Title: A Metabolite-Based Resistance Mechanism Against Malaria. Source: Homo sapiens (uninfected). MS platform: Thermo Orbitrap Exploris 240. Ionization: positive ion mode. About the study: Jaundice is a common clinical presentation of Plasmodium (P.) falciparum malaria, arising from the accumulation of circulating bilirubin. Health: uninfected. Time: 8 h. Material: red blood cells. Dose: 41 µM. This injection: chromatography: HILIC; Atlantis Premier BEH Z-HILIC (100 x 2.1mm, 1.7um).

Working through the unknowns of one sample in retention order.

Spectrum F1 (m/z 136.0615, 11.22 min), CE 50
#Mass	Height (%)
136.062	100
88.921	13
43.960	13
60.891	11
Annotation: Ion formula probably C5H6N5+.

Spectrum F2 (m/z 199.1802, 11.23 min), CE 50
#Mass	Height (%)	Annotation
74.096	100	C4H12N+ (C7H11NO lost)
95.060	29	C5H7N2+ (C6H16O lost)
96.064	25
197.145	23
Annotation: Ion formula probably C11H23N2O+.
Ranked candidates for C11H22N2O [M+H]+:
- 1-butyl-3-cyclohexylurea, CCCCNC(=O)NC1CCCCC1: 0.15
- none of these: 0.85

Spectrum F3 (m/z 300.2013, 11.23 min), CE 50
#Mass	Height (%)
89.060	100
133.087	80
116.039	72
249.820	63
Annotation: [M+NH4]+ of C12H26O7; a weak lead is Hexaethylene glycol, OCCOCCOCCOCCOCCOCCO or something close to it.

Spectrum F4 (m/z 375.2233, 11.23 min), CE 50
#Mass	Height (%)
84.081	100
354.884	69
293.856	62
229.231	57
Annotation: Composition C16H31N4O6+; not identified further. This scan alone may not settle the call. Much of the strong signal is not assigned to this ion. The spectrum may be mixed.

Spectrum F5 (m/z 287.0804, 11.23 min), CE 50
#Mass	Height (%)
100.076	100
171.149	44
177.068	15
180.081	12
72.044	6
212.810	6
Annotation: Ion formula probably C9H21O6P2+. This scan alone may not settle the call. Much of the strong signal is not assigned to this ion. The spectrum may be mixed.

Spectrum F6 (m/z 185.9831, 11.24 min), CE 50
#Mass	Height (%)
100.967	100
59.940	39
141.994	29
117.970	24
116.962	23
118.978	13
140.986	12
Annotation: Likely inorganic or metal-containing ion.

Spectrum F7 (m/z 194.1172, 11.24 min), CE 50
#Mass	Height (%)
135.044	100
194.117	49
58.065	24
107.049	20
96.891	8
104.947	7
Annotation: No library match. No confident formula. Mass differences fit C3H9N to 135.044.

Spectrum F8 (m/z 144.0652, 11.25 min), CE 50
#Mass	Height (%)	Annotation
72.081	100	C4H10N+ (C2O3 lost)
144.066	73	C6H10NO3+ (precursor)
96.044	28	C5H6NO+ (CH4O2 lost)
57.955	21
55.041	19
Annotation: Ion C6H10NO3+, likely [M+H]+ of C6H9NO3; structure open. The spectrum may be mixed.
Ranked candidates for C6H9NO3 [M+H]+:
- Trimethadione, CN1C(=O)OC(C)(C)C1=O: 0.48
- 3-amino-3,4-dimethyloxolane-2,5-dione, CC1C(=O)OC(=O)C1(C)N: 0.03
- none of these: 0.49

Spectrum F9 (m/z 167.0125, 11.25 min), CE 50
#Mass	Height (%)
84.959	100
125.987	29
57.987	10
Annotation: Likely calcium adduct ion: CaC5H7N2O2+. This scan alone may not settle the call.

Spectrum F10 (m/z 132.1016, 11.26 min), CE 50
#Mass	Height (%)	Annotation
86.096	100	C5H12N+ (CH2O2 lost)
69.070	12	C5H9+ (CH5NO2 lost)
44.049	12	C2H6N+ (C4H8O2 lost)
132.102	6	C6H14NO2+ (precursor)
120.890	5
Annotation: Likely Leucine, CC(C)CC(N)C(=O)O or a close isomer (C6H13NO2, [M+H]+). Class: Carboxylic acids and derivatives.
Ranked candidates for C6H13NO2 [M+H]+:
- Leucine, CC(C)CC(N)C(=O)O: 0.82
- none of these: 0.18

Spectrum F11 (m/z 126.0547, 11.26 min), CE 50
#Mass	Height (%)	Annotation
108.045	100	C6H6NO+ (H2O lost)
126.055	71	C6H8NO2+ (precursor)
81.034	32	C5H5O+ (CH3NO lost)
101.950	20
Annotation: Ion C6H8NO2+, likely [M+H]+ of C6H7NO2; structure open. The spectrum may be mixed.

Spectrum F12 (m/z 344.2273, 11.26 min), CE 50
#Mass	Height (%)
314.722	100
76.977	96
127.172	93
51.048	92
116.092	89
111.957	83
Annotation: Ion formula probably C14H34NO8+. This scan alone may not settle the call. Much of the strong signal is not assigned to this ion.

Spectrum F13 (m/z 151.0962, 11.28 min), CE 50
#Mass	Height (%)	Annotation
45.034	100	C2H5O+ (C4H10O3 lost)
130.876	35
82.014	29
125.116	29
Annotation: Ion C6H15O4+, likely [M+H]+ of C6H14O4; structure open.
Ranked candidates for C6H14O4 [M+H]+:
- Triethylene glycol, OCCOCCOCCO: 0.35
- 2,4-dimethoxybutane-1,3-diol, COCC(O)C(CO)OC: 0.03
- none of these: 0.62

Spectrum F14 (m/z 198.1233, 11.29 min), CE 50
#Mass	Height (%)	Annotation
95.060	100	C5H7N2+ (C4H9NO2 lost)
60.081	29	C3H10N+ protonated trimethylamine
154.134	19	C8H16N3+ (CO2 lost)
68.049	9	C4H6N+ (C5H10N2O2 lost)
198.123	7	C9H16N3O2+ (precursor)
167.836	5
Annotation: Likely Hercynine, C[N+](C)(C)C(Cc1cnc[nH]1)C(=O)[O-] (C9H15N3O2, [M+H]+). Class: Carboxylic acids and derivatives.
Ranked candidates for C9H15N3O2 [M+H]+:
- Hercynine, C[N+](C)(C)C(Cc1cnc[nH]1)C(=O)[O-]: 0.71
- none of these: 0.29

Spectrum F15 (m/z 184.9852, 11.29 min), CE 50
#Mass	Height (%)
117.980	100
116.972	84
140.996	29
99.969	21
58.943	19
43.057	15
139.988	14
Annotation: Likely inorganic or metal-containing ion.

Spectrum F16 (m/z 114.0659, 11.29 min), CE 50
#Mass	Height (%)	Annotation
44.049	100	C2H6N+ (C2H2N2O lost)
114.066	94	C4H8N3O+ (precursor)
72.081	26
86.071	10	C3H8N3+ (CO lost)
43.018	8	C2H3O+ (C2H5N3 lost)
86.060	7
70.065	7
58.065	4	C3H8N+ (CN2O lost)
Annotation: Likely Creatinine, CN1CC(=O)NC1=N (C4H7N3O, [M+H]+). Class: Carboxylic acids and derivatives.
Ranked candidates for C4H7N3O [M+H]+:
- Creatinine, CN1CC(=O)NC1=N: 0.87
- none of these: 0.13

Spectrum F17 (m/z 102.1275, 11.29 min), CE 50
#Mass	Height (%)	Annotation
102.128	100	C6H16N+ (precursor)
74.097	15	C4H12N+ (C2H4 lost)
46.065	9	C2H8N+ (C4H8 lost)
63.078	5
Annotation: Ion C6H16N+, likely [M+H]+ of C6H15N; structure open. Class: Organonitrogen compounds.
Ranked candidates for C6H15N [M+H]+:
- Triethylamine, CCN(CC)CC: 0.46
- hexylamine, CCCCCCN: 0.05
- none of these: 0.49

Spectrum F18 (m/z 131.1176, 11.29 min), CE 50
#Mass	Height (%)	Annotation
131.118	100	C6H15N2O+ (precursor)
88.076	21	C4H10NO+ (C2H5N lost)
100.103	11
Annotation: Composition C6H15N2O+; not identified further. This scan alone may not settle the call.

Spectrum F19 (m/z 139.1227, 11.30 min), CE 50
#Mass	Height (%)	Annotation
139.123	100	C8H15N2+ (precursor)
92.110	13
111.092	13	C6H11N2+ (C2H4 lost)
70.065	8	C4H8N+ (C4H7N lost)
98.096	8	C6H12N+ (C2H3N lost)
121.040	6
130.966	3
Annotation: Composition C8H15N2+; not identified further.

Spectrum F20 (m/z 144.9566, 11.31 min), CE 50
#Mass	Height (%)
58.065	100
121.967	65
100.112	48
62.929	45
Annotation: Likely inorganic or metal-containing ion. The spectrum may be mixed.

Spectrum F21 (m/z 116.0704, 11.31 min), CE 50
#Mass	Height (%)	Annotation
70.065	100	C4H8N+ (CH2O2 lost)
72.081	68	C4H10N+ (CO2 lost)
116.071	42	C5H10NO2+ (precursor)
98.096	18
57.897	13
46.904	11
Annotation: Ion C5H10NO2+, likely [M+H]+ of C5H9NO2; structure open. The spectrum may be mixed.
Ranked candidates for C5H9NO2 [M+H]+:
- 3-amino-5-methyloxolan-2-one, CC1CC(N)C(=O)O1: 0.10
- 3-amino-4,4-dimethyloxetan-2-one, CC1(C)OC(=O)C1N: 0.04
- none of these: 0.86

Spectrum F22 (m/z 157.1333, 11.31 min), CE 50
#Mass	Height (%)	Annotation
113.108	100	C6H13N2+ (C2H4O lost)
70.065	84	C4H8N+ (C4H9NO lost)
42.034	58	C2H4N+ (C6H13NO lost)
149.918	56
69.938	54
Annotation: Ion C8H17N2O+, likely [M+H]+ of C8H16N2O; structure open.

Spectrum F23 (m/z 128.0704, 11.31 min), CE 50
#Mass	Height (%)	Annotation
128.070	100	C6H10NO2+ (precursor)
82.065	63	C5H8N+ (CH2O2 lost)
102.855	20
55.055	18	C4H7+ (C2H3NO2 lost)
Annotation: Ion C6H10NO2+, likely [M+H]+ of C6H9NO2; structure open.
Ranked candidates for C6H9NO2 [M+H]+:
- 4-Methylene-proline, C=C1CNC(C(=O)O)C1: 0.16
- 2,3,4,5-tetrahydropyridine-2-carboxylic acid, O=C(O)C1CCCC=N1: 0.10
- [(2R)-4-methylidenepyrrolidin-2-yl] formate, C=C1CNC(OC=O)C1: 0.04
- Baikiain, O=C(O)C1CC=CCN1: 0.03
- none of these: 0.67

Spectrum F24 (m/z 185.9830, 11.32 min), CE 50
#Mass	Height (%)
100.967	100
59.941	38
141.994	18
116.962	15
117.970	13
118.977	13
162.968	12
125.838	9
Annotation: Likely inorganic or metal-containing ion.

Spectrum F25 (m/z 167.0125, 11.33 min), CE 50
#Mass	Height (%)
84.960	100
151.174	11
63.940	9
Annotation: Likely calcium adduct ion: CaC5H7N2O2+. This scan alone may not settle the call.

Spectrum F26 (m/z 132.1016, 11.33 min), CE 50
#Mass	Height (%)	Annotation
86.096	100	C5H12N+ (CH2O2 lost)
44.049	15	C2H6N+ (C4H8O2 lost)
69.070	9	C5H9+ (CH5NO2 lost)
80.956	5
90.055	4	C3H8NO2+ (C3H6 lost)
88.076	4	C4H10NO+ (C2H4O lost)
Annotation: Likely Leucine, CC(C)CC(N)C(=O)O or a close isomer (C6H13NO2, [M+H]+). Class: Carboxylic acids and derivatives.
Ranked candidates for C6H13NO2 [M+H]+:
- Leucine, CC(C)CC(N)C(=O)O: 0.81
- none of these: 0.19

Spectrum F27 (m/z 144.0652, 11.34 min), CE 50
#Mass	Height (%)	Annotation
72.081	100	C4H10N+ (C2O3 lost)
144.066	77	C6H10NO3+ (precursor)
100.076	24	C5H10NO+ (CO2 lost)
98.061	22	C5H8NO+ (CH2O2 lost)
100.999	21
Annotation: Ion C6H10NO3+, likely [M+H]+ of C6H9NO3; structure open. The spectrum may be mixed.
Ranked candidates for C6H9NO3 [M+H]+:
- Trimethadione, CN1C(=O)OC(C)(C)C1=O: 0.48
- none of these: 0.52

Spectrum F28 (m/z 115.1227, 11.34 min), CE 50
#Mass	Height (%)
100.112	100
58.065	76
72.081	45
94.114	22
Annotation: Composition C6H15N2+; not identified further.

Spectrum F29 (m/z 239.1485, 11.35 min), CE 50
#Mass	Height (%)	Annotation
89.060	100	C4H9O2+ (C6H14O4 lost)
152.185	26
204.095	22
Annotation: [M+H]+ of C10H22O6; best candidate, uncertain: pentaethylene glycol, OCCOCCOCCOCCOCCO.
Ranked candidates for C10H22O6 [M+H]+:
- pentaethylene glycol, OCCOCCOCCOCCOCCO: 0.50
- none of these: 0.50
